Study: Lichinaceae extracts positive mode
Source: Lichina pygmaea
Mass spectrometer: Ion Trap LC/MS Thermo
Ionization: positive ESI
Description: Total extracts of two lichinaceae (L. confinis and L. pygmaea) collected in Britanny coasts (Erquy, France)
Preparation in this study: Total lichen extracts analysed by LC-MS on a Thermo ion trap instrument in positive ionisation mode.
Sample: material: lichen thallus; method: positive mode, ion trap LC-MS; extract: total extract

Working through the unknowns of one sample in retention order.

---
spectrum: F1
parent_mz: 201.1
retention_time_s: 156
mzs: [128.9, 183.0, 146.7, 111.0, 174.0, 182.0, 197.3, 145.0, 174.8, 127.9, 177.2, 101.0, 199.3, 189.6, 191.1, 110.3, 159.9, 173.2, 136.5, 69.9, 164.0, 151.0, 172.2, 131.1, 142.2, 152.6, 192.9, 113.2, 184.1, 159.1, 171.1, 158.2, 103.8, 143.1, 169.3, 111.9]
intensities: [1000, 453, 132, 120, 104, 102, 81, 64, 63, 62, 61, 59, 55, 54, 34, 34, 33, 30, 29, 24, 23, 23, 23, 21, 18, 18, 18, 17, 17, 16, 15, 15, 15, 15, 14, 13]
Best ion formula, uncertain: C14H17O+. This spectrum alone may not be enough to confirm it.

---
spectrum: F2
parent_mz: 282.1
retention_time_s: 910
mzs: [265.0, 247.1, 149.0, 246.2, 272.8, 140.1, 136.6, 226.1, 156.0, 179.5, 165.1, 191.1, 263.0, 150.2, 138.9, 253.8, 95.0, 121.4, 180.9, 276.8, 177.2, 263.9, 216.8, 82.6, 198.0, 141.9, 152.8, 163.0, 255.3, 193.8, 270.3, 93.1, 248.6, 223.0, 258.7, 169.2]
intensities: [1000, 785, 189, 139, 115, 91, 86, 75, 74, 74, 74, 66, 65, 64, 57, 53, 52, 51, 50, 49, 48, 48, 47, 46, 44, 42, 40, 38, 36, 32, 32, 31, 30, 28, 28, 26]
Best ion formula, uncertain: C10H20NO6S+. This spectrum alone may not be enough to confirm it.
